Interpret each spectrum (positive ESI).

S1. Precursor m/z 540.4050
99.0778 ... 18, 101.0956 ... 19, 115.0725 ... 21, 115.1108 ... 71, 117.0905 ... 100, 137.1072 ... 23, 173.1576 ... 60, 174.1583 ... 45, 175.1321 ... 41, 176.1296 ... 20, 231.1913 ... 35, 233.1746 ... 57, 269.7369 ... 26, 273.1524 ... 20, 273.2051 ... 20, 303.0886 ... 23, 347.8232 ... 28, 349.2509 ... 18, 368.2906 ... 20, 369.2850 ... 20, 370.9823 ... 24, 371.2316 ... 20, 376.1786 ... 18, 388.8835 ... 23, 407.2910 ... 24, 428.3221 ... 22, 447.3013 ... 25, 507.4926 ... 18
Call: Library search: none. No confident formula. Fragments with one fitting formula: 174.1583 C8H20N3O+. Retention time: 46 s.

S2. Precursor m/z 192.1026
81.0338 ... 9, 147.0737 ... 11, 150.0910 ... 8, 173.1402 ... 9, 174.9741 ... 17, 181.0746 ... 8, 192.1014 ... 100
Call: Best ion formula, uncertain: C11H14NO2+. This scan alone may not settle the call. Retention time: 142 s.

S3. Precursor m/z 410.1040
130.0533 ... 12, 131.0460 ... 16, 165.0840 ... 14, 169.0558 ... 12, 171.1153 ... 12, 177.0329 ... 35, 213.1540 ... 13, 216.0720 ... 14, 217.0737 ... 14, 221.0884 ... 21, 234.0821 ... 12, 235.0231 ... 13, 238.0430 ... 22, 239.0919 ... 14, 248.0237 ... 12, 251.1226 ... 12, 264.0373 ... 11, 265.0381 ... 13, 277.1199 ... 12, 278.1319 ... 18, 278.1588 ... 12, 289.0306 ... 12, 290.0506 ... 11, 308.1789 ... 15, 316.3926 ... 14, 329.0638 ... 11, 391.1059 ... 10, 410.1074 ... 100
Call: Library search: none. No confident formula. Retention time: 154 s.

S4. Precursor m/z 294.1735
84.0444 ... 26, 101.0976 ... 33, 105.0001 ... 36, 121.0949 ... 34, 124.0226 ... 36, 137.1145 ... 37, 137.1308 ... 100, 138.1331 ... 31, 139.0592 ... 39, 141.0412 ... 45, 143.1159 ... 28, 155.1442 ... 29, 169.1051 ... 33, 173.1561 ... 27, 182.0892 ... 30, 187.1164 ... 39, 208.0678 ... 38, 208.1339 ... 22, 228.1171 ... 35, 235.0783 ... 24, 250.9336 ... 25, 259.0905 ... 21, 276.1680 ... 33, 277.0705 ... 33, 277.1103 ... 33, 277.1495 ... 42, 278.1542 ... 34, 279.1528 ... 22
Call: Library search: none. Tentative formulas, best first: C13H28NO4S+ (62% of fragment height). Precursor loses NH3 to 277.1495. Retention time: 184 s.

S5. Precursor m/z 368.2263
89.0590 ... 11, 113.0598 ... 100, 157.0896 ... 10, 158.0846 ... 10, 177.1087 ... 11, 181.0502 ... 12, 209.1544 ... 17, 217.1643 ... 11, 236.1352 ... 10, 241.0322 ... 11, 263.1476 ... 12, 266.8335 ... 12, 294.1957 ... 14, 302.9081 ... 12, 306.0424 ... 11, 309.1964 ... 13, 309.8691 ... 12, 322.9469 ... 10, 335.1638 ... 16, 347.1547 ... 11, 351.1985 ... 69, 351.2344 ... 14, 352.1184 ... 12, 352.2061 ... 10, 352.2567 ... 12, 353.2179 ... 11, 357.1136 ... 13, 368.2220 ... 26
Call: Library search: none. Tentative formulas, best first: C16H34NO8+ (44% of fragment height). The first would be C16H30O8 as [M+NH4]+. Under C16H34NO8+: peaks explained: 351.1985 C16H31O8+, 263.1476 C12H23O6+, 209.1544 C13H21O2+, 181.0502 C9H9O4+, 113.0598 C6H9O2+, 89.0590 C4H9O2+. Precursor loses NH3 to 351.1985. Retention time: 199 s.

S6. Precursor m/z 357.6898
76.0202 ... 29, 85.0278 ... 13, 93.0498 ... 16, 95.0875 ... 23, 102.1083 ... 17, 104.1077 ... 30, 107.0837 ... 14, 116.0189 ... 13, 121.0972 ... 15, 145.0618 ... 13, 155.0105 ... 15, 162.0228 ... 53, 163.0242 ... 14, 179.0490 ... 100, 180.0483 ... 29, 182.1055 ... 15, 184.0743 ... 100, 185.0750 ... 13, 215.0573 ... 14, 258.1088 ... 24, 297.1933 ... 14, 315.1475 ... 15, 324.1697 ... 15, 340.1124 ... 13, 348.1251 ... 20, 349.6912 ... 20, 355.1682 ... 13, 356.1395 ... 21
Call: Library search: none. No confident formula. Fragments with one fitting formula: 104.1077 C5H14NO+, 95.0875 C7H11+. Retention time: 224 s.

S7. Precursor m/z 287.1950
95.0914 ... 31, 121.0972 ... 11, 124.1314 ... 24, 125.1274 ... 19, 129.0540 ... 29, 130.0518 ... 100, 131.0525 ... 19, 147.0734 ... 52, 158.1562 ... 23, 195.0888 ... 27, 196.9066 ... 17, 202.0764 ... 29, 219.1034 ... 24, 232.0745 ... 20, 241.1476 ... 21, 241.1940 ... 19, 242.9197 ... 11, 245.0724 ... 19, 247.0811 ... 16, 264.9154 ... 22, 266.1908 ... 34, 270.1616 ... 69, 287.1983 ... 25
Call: Composition C14H27N2O4+; not identified further. This scan alone may not settle the call. Much of the strong signal is not assigned to this ion. Retention time: 225 s.

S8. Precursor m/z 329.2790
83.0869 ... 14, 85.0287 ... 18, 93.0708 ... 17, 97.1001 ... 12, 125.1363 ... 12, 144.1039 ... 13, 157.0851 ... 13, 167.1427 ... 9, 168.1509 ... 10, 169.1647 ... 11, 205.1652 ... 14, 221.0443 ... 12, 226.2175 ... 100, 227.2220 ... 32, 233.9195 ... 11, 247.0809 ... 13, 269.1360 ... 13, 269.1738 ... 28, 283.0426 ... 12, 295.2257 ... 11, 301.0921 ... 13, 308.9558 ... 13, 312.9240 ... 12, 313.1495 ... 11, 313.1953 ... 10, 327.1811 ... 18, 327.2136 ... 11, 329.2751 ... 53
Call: Best ion formula, uncertain: C18H37N2O3+. Another ion of the same compound would help confirm this. Retention time: 261 s.

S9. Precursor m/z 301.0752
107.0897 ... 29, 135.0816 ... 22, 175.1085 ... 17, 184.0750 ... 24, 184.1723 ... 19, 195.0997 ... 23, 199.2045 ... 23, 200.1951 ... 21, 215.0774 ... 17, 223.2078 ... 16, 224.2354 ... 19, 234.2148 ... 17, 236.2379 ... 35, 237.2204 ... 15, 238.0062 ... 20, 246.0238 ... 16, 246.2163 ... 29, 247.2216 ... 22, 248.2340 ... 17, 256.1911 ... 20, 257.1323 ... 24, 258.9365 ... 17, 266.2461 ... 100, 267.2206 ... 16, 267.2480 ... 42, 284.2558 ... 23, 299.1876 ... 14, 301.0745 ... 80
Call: Best ion formula, uncertain: C18H15NaOP+. Another ion of the same compound would help confirm this. Much of the strong signal is not assigned to this ion. Retention time: 270 s.

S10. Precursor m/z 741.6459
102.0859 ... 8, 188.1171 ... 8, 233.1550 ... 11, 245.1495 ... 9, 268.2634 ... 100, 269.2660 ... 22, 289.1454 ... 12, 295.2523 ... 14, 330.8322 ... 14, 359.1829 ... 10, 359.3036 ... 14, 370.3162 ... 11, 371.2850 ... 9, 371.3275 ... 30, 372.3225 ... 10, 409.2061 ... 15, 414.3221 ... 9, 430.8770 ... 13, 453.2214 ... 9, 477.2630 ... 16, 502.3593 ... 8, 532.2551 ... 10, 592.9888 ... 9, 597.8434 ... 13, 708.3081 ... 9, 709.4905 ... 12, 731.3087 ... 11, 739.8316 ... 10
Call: Best ion formula, uncertain: C42H85N4O6+. This scan alone may not settle the call. Retention time: 317 s.
Possible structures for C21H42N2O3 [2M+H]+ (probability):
- Myristamidopropyl betaine, CCCCCCCCCCCCCC(=O)NCCC[N+](C)(C)CC(=O)[O-]: 0.30
- other: 0.70
Peak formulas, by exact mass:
- 414.3221 C23H44NO5+
- 371.2850 C22H35N4O+
- 295.2523 C16H31N4O+
- 268.2634 C17H34NO+
- 245.1495 C11H21N2O4+
- 233.1550 C15H21O2+
- 188.1171 C11H14N3+

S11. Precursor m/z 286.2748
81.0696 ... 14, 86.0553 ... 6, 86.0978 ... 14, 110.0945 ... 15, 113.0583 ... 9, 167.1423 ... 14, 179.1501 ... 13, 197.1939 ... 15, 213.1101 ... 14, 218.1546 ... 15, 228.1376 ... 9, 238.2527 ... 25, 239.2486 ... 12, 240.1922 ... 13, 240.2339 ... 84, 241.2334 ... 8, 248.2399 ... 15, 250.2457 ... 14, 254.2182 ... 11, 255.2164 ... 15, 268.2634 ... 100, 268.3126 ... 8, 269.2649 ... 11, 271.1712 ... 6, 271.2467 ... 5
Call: Ion C17H36NO2+, likely [M+H]+ of C17H35NO2; structure open. Retention time: 317 s.
Peak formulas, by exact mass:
- 268.2634 C17H34NO+
- 240.2339 C15H30NO+
- 238.2527 C16H32N+
- 113.0583 C6H9O2+
- 86.0978 C5H12N+
- 81.0696 C6H9+

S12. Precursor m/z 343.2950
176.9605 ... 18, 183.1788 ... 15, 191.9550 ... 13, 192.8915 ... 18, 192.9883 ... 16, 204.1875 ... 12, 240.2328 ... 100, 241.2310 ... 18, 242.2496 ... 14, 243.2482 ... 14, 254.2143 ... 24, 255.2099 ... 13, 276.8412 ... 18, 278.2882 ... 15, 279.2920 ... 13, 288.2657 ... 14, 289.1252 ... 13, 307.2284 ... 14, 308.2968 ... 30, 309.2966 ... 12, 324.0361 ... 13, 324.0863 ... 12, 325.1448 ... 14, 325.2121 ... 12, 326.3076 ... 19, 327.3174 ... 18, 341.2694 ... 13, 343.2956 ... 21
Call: Best ion formula, uncertain: C19H39N2O3+. Much of the strong signal is not assigned to this ion. Retention time: 326 s.

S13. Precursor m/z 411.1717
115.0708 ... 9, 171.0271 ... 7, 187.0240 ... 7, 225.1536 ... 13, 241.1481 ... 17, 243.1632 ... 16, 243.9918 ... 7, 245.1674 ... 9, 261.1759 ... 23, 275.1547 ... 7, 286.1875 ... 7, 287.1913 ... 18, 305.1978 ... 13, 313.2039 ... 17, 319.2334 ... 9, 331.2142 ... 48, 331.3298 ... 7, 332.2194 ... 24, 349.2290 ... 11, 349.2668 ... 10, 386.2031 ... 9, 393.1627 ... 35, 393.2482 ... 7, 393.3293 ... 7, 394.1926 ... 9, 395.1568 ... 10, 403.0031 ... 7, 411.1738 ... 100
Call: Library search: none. No confident formula. Precursor loses H2O to 393.1627, SO3 to 331.2142. Retention time: 346 s.

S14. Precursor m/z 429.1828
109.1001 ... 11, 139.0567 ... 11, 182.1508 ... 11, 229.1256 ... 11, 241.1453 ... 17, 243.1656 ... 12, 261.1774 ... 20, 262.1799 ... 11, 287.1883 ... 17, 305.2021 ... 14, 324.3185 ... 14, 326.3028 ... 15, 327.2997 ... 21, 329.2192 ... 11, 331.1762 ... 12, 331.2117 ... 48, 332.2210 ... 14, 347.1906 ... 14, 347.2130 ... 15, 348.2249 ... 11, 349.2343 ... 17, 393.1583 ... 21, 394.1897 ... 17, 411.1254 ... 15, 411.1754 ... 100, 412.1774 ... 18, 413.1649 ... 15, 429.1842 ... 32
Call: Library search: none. Tentative formulas, best first: C23H29N2O4S+ (72% of fragment height). Precursor loses H2O to 411.1754. Retention time: 349 s.

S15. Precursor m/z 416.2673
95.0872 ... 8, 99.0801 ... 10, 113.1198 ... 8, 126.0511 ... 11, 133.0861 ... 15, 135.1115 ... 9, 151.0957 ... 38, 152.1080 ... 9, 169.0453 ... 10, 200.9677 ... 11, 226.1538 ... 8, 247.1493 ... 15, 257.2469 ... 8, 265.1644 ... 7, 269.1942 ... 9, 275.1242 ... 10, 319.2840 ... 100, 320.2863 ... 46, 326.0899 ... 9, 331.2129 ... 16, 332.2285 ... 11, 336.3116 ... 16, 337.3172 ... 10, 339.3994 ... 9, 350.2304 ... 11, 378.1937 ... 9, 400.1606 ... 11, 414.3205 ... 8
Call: Tentatively 2-[2-(2-dodecoxyethoxy)ethoxy]ethyl hydrogen sulfate, CCCCCCCCCCCCOCCOCCOCCOS(=O)(=O)O or a related isomer (C18H38O7S, [M+NH4]+). This scan alone may not settle the call. Retention time: 355 s.
Possible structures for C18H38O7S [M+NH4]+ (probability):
- 2-[2-(2-dodecoxyethoxy)ethoxy]ethyl hydrogen sulfate, CCCCCCCCCCCCOCCOCCOCCOS(=O)(=O)O: 0.56
- other: 0.44
Peak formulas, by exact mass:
- 332.2285 C17H34NO3S+
- 319.2840 C18H39O4+
- 269.1942 C16H29OS+
- 265.1644 C12H25O6+
- 257.2469 C16H33O2+
- 152.1080 C9H14NO+
- 151.0957 C6H15O4+
- 133.0861 C6H13O3+
- 99.0801 C6H11O+
- 95.0872 C7H11+

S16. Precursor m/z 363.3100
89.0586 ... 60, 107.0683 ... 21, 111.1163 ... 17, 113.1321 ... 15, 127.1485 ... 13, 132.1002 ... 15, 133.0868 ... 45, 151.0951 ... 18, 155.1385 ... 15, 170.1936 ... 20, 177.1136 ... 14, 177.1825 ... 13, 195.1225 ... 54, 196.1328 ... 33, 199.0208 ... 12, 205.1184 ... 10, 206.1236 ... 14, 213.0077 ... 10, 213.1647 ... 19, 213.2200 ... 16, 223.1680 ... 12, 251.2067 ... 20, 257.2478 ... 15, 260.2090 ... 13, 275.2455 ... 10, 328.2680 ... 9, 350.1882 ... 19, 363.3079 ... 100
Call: Composition C20H43O5+; not identified further. This scan alone may not settle the call. Retention time: 358 s.

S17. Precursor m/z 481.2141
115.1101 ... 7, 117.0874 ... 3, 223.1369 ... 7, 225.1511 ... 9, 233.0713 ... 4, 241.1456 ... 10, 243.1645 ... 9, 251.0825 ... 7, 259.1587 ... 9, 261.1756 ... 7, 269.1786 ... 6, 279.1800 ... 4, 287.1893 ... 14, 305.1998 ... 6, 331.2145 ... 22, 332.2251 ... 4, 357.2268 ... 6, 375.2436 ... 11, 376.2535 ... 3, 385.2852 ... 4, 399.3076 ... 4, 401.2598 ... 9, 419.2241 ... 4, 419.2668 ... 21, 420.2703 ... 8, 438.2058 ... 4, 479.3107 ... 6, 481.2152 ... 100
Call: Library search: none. No confident formula. Precursor loses HNCO to 438.2058, SO3 to 401.2598. Retention time: 363 s.

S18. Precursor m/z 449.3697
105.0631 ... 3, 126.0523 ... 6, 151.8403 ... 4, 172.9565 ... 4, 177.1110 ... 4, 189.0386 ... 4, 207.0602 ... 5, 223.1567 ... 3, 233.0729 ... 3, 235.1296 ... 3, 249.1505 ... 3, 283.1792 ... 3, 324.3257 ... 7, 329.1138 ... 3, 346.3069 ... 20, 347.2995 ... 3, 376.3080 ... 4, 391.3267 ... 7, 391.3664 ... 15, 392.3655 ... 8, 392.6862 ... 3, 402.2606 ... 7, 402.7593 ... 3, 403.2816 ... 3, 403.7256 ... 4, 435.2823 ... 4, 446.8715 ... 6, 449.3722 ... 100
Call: Tentatively carboxymethyl-dimethyl-[3-(octadecanoylamino)propyl]azanium, CCCCCCCCCCCCCCCCCC(=O)NCCC[N+](C)(C)CC(=O)[O-] or a related isomer (C25H50N2O3, [M+Na]+). Another ion of the same compound would help confirm this. Retention time: 387 s.
Peak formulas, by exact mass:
- 449.3722 precursor
- 391.3267 C22H44N2NaO2+
- 347.2995 C20H40N2NaO+
- 324.3257 C21H42NO+
- 235.1296 C12H20NaO3+
- 126.0523 C4H9NNaO2+

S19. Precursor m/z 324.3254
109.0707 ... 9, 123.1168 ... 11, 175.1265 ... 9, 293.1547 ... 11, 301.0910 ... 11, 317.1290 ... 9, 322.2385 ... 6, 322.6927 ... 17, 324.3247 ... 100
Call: Best ion formula, uncertain: C21H42NO+. May be an in-source fragment. Retention time: 388 s.

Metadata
Source: Homo sapiens
MS platform: maXis
Sample metadata: time: Week 7; material: skin swab, armpit; method: reverse phase C18, positive ESI, Maxis Impact II; clinical group: healthy
Study: Lululemon clothes study
Tags: clothes, beauty
